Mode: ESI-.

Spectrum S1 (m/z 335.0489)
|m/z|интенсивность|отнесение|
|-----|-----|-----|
|96.020|4||
|96.960|44||
|124.016|35|C4H2N3O2-|
|134.061|3||
|136.943|3||
|162.891|5||
|167.021|100|C5H3N4O3- loss of C5H4N4O3|
|167.051|4||
|168.026|4||
|206.865|3||
|214.018|3||
|216.910|21||
|238.875|4||
|272.015|2||
Call: Tentative composition C10H7N8O6-. Another ion of the same compound would help confirm this. RT 0.9 min. Collision energy 15.

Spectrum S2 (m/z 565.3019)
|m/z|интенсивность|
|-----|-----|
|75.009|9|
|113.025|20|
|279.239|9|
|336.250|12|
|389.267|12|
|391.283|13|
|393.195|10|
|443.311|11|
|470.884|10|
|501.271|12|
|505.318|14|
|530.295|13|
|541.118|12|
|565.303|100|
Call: Tentative composition C30H45O10-. RT 6.7 min. Collision energy 15.

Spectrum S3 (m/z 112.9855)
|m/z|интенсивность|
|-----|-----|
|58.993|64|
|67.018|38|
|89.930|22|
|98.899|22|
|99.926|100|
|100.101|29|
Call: Tentative composition C2F3O2-. Much of the strong signal is not assigned to this ion. RT 11.0 min. Collision energy 15.

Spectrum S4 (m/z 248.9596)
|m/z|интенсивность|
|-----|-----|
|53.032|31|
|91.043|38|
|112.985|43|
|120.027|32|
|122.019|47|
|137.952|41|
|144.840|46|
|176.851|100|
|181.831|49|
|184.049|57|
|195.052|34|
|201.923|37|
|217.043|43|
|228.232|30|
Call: No confident formula. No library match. RT 11.1 min. Collision energy 15.

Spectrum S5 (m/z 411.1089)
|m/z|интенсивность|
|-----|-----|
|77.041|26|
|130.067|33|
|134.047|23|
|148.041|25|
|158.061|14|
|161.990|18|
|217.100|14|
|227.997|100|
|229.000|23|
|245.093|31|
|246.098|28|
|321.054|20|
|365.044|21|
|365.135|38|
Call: No confident formula. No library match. RT 1.8 min. Collision energy 15.

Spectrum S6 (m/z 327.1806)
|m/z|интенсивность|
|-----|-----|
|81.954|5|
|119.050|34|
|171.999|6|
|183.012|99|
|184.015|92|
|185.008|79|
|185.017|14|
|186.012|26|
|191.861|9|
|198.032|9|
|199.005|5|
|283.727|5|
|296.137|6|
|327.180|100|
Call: Tentative composition C18H29O3S-. What was isolated is the M+2 isotope of that ion. The spectrum may be mixed. RT 7.9 min. Collision energy 15.

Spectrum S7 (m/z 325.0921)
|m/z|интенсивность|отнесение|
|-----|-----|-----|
|107.048|12||
|116.929|8||
|125.875|7||
|129.022|15||
|135.044|14|C8H7O2- loss of C7H10O6|
|149.061|100|C9H9O2- loss of C6H8O6|
|152.999|9||
|166.867|20||
|175.079|9||
|183.009|14||
|187.009|13||
|190.029|8||
|245.084|18|C14H13O4- loss of CH4O4|
|246.942|9||
Call: Likely formula C15H18O8 ([M-H]-, ion C15H17O8-). RT 2.8 min. Collision energy 15.

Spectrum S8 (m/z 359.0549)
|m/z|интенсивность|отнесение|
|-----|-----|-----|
|79.959|12||
|96.003|13||
|127.050|23|C5H7N2O2-|
|128.037|12||
|137.026|13|C7H5O3-|
|145.063|100|C5H9N2O3-|
|161.986|49|C4H4NO4S- loss of C9H11NO4|
|165.041|57|C5H9O6- loss of C8H6N2O2S|
|206.020|14||
|212.985|20|C8H5O5S- loss of C5H10N2O3|
|279.098|25|C13H15N2O5- loss of SO3|
|324.126|12||
|342.026|22|C13H12NO8S- loss of NH3|
|359.054|32|precursor|
Call: Likely formula C13H16N2O8S ([M-H]-, ion C13H15N2O8S-). Likely class: Carboxylic acids and derivatives. This scan alone may not settle the call. RT 1.8 min. Collision energy 15.
Candidates for C13H16N2O8S [M-H]-, with the chance of each: 0.15 NC(=O)CCC(NC(=O)Cc1ccc(OS(=O)(=O)O)cc1)C(=O)O (in silico); 0.04 NC(=O)CCC(NC(=O)Cc1cccc(OS(=O)(=O)O)c1)C(=O)O (in silico); 0.81 none of these

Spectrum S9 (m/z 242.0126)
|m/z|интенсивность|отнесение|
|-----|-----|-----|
|93.035|16|C6H5O- loss of C3H3NO4S|
|119.051|7|C8H7O- loss of CHNO4S|
|121.029|100|C7H5O2- loss of C2H3NO3S|
|130.086|5||
|147.032|5||
|162.056|12|C9H8NO2- loss of SO3|
|163.058|5||
|165.019|67|C8H5O4- loss of CH3NOS|
|165.054|10||
|166.050|5|C8H8NO3- loss of CO2S|
|184.056|4||
|201.125|5||
|210.076|4||
|213.240|4||
Call: Tentative composition C9H8NO5S-. This scan alone may not settle the call. RT 2.0 min. Collision energy 15.

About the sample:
Acquired on: Waters SYNAPT G2-S
